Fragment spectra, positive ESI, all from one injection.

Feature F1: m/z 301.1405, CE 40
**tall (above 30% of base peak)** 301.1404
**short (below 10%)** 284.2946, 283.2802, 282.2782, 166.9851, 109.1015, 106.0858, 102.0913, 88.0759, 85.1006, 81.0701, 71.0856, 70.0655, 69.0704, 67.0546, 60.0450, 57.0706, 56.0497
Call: Small ions: 109.1015 C8H13+, 106.0858 C4H12NO2+, 102.0913 C5H12NO+, 88.0759 C4H10NO+, 85.1006 C6H13+, 81.0701 C6H9+, 71.0856 C5H11+, 70.0655 C4H8N+, 69.0704 C5H9+, 67.0546 C5H7+, 60.0450 C2H6NO+, 56.0497 C3H6N+. Retention 381 s.

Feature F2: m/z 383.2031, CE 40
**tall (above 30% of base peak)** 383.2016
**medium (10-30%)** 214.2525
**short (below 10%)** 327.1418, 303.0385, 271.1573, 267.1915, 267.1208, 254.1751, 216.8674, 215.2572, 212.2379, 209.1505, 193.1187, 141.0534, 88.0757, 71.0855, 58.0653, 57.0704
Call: Small ions: 88.0757 C4H10NO+, 71.0855 C5H11+, 58.0653 C3H8N+, 57.0704 C4H9+. The spectrum may be mixed. Retention 381 s.

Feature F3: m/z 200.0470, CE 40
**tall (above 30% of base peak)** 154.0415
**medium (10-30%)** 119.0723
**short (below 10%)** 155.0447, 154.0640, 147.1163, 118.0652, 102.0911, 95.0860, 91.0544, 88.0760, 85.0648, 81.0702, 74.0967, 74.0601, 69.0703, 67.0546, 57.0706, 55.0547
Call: Likely Fenclonine, NC(Cc1ccc(Cl)cc1)C(=O)O or a close isomer (C9H10ClNO2, [M+H]+). Retention 381 s.
Chance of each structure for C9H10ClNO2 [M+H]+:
Fenclonine, NC(Cc1ccc(Cl)cc1)C(=O)O 0.44
something else 0.56
Peak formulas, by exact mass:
154.0415: C8H9ClN+ loss of CH2O2
119.0723: C8H9N+•
118.0652: C8H8N+ loss of CH3ClO2
95.0860: C7H11+
81.0702: C6H9+
69.0703: C5H9+
57.0706: C4H9+

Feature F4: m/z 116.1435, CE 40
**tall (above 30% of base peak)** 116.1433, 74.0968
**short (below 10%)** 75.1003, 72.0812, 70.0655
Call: Ion C7H18N+, likely [M+H]+ of C7H17N; structure open. Class: Organonitrogen compounds. Retention 381 s.
Chance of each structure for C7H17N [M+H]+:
Butylisopropylamine, CCCCNC(C)C 0.17
methanidyl(dipropyl)azanium, [CH2-][NH+](CCC)CCC 0.03
something else 0.80
Peak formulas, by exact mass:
116.1433: C7H18N+ precursor
74.0968: C4H12N+ loss of C3H6

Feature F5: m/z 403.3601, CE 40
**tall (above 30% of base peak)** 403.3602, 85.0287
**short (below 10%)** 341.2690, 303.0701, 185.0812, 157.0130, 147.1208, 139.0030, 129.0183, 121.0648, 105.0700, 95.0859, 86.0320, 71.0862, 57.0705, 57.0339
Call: Small ions: 85.0287 C4H5O2+. Ranked ion formulas (unconfirmed): C24H51O2S+ (score 0.08, explains 65%). Retention 382 s.

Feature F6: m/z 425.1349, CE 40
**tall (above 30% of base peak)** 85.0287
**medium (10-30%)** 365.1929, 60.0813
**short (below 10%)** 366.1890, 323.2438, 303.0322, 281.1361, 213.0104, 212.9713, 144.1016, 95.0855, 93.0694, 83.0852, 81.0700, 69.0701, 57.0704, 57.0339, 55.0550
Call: Tentatively Cc1ccc(C2OC3COC(c4ccc(C)cc4)OC3C(C(O)CO)O2)cc1 (C22H26O6, [M+K]+). Another ion of the same compound would help confirm this. Retention 382 s.
Peak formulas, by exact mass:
95.0855: C7H11+
85.0287: C4H5O2+

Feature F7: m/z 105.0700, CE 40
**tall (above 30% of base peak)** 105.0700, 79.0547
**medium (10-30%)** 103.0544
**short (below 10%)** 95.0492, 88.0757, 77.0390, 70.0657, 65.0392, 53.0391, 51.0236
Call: Precursor loses C2H4 to 77.0390. Small ions: 103.0544 C8H7+, 79.0547 C6H7+, 77.0390 C6H5+, 65.0392 C5H5+, 53.0391 C4H5+. Retention 382 s.

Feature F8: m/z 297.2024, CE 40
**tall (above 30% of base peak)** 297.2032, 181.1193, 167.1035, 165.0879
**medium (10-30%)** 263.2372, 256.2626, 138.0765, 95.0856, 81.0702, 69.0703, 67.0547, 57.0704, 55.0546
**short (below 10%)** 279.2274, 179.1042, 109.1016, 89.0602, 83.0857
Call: Small ions: 95.0856 C7H11+, 89.0602 C4H9O2+, 83.0857 C6H11+, 81.0702 C6H9+, 69.0703 C5H9+, 67.0547 C5H7+, 57.0704 C4H9+, 55.0546 C4H7+. Retention 382 s.

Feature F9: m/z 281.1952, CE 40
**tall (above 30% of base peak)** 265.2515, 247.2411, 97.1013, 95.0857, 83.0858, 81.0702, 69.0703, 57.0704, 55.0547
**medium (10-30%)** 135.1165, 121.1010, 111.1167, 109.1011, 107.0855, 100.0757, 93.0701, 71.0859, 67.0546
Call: Ion formula probably C13H29O6+. The spectrum may be mixed. Retention 382 s.
Peak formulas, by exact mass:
135.1165: C10H15+
121.1010: C9H13+
111.1167: C8H15+
109.1011: C8H13+
107.0855: C8H11+
97.1013: C7H13+
95.0857: C7H11+
93.0701: C7H9+
83.0858: C6H11+
81.0702: C6H9+
71.0859: C5H11+
69.0703: C5H9+
67.0546: C5H7+
57.0704: C4H9+
55.0547: C4H7+

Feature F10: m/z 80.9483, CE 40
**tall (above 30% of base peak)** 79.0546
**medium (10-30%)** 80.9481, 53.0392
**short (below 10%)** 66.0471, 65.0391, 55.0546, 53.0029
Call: Unknown. The spectrum may be mixed. Retention 382 s.

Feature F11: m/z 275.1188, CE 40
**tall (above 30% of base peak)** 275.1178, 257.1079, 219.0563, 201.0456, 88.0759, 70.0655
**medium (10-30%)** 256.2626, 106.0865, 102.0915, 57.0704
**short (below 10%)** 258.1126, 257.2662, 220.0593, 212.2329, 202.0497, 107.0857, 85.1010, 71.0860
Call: Precursor loses H2O to 257.1079, C4H8 to 219.0563. Small ions: 107.0857 C8H11+, 106.0865 C4H12NO2+, 102.0915 C5H12NO+, 88.0759 C4H10NO+, 85.1010 C6H13+, 71.0860 C5H11+, 70.0655 C4H8N+, 57.0704 C4H9+. Ranked ion formulas (unconfirmed): C15H16FN2O2+ (score 0.10, explains 71%). Retention 382 s.

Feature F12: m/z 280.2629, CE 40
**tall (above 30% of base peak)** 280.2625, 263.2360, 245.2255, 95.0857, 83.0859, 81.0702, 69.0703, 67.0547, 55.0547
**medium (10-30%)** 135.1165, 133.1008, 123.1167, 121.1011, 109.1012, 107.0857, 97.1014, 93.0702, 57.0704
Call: The ion is C18H34NO+. Class: Fatty Acyls. Retention 382 s.
Peak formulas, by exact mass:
280.2625: C18H34NO+ precursor
135.1165: C10H15+
133.1008: C10H13+
123.1167: C9H15+
121.1011: C9H13+
109.1012: C8H13+
107.0857: C8H11+
97.1014: C7H13+
95.0857: C7H11+
93.0702: C7H9+
83.0859: C6H11+
81.0702: C6H9+
69.0703: C5H9+
67.0547: C5H7+
57.0704: C4H9+
55.0547: C4H7+

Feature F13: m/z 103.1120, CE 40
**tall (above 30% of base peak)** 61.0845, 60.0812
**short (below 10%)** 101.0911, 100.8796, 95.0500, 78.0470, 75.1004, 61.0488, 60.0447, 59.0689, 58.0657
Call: Ion formula probably C6H15O+. Another ion of the same compound would help confirm this. The spectrum may be mixed. Retention 383 s.

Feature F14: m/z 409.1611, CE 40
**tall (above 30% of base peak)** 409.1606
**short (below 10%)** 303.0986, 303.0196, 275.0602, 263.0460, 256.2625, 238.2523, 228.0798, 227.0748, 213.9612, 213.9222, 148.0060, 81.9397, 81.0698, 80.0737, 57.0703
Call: Ion formula probably C22H26NaO6+. A better scan would help confirm this. Retention 383 s.

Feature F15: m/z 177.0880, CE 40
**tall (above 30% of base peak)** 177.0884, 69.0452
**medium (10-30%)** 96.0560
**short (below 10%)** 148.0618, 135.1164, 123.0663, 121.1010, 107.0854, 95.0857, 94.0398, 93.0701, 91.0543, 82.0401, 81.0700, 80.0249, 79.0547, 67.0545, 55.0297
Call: The ion is C9H14NaO2+. Another ion of the same compound would help confirm this. Retention 383 s.

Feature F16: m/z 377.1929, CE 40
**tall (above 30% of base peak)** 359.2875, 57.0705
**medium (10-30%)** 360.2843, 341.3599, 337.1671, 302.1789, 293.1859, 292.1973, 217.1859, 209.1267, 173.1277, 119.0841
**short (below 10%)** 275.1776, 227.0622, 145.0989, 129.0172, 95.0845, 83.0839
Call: Small ions: 57.0705 C4H9+. Retention 383 s.

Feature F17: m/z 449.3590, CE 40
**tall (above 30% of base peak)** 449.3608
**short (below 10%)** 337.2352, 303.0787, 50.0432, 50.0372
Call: Ion formula probably C26H50NaO4+. A better scan would help confirm this. Retention 383 s.

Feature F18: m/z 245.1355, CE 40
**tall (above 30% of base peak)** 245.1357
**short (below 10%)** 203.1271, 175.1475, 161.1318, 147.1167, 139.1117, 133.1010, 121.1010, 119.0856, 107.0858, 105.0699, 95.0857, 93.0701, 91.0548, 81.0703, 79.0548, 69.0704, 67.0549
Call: Small ions: 147.1167 C11H15+, 133.1010 C10H13+, 121.1010 C9H13+, 119.0856 C9H11+, 107.0858 C8H11+, 105.0699 C8H9+, 95.0857 C7H11+, 93.0701 C7H9+, 91.0548 C7H7+, 81.0703 C6H9+, 79.0548 C6H7+, 69.0704 C5H9+. Retention 383 s.

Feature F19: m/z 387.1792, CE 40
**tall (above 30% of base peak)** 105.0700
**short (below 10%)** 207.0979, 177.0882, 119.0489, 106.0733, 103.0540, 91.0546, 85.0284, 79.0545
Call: Tentatively Cc1ccc(C2OC3COC(c4ccc(C)cc4)OC3C(C(O)CO)O2)cc1 (C22H26O6, [M+H]+). Retention 383 s.
Chance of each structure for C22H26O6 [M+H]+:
Cc1ccc(C2OC3COC(c4ccc(C)cc4)OC3C(C(O)CO)O2)cc1 0.59
something else 0.41
Peak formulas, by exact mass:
105.0700: C8H9+

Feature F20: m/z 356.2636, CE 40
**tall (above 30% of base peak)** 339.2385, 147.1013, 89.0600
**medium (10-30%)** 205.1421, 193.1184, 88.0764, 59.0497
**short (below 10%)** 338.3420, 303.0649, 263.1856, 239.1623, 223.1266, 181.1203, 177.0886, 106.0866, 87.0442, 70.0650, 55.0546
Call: Ion C16H38NO7+, likely [M+NH4]+ of C16H34O7; structure open. Retention 384 s.
Peak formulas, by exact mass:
339.2385: C16H35O7+ loss of NH3
263.1856: C13H27O5+ loss of C3H11NO2
147.1013: C7H15O3+
89.0600: C4H9O2+
87.0442: C4H7O2+
59.0497: C3H7O+
55.0546: C4H7+

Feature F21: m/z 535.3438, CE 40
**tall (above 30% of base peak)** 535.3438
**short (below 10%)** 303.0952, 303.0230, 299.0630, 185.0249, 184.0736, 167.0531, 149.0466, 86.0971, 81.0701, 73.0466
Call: Likely siloxane background ion. A better scan would help confirm this. Retention 384 s.

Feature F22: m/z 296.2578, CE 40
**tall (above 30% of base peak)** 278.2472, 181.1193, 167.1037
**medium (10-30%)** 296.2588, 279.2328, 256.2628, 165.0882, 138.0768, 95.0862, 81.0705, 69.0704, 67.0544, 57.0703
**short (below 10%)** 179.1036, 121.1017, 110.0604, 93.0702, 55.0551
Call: The ion is C18H34NO2+. A better scan would help confirm this. Much of the strong signal is not assigned to this ion. Retention 384 s.

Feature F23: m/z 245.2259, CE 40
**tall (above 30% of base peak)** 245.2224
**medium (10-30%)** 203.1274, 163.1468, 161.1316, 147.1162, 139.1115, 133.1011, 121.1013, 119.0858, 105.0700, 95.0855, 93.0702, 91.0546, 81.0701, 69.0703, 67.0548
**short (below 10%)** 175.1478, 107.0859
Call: The ion is C18H29+. The spectrum may be mixed. Retention 384 s.
Peak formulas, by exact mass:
175.1478: C13H19+ loss of C5H10
147.1162: C11H15+ loss of C7H14
133.1011: C10H13+
121.1013: C9H13+
119.0858: C9H11+
107.0859: C8H11+
105.0700: C8H9+
95.0855: C7H11+
93.0702: C7H9+
91.0546: C7H7+
81.0701: C6H9+
69.0703: C5H9+
67.0548: C5H7+

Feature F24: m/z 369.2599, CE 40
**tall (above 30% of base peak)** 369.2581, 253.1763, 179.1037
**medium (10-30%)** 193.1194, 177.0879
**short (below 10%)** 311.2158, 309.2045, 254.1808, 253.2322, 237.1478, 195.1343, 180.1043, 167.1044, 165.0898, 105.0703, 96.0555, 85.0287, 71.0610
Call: Small ions: 96.0555 C4H6N3+, 85.0287 C4H5O2+. Retention 384 s.

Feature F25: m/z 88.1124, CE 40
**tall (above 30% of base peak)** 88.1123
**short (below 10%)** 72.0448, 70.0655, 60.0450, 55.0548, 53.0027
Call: Unassigned. Retention 384 s.

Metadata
Species: Homo sapiens
Instrument: Thermo Q Exactive HF-X Orbitrap
Method: positive ion mode
Material: gastric cancer cells
Strain: SNU-668 Erastin-resistant
Genotype: non-targeting control shRNA
Sample: chromatography: Reversed phase; ACQUITY UPLC HSS T3 (100 x 2.1 mm, 1.8 µm); sample source: NC6
Dataset: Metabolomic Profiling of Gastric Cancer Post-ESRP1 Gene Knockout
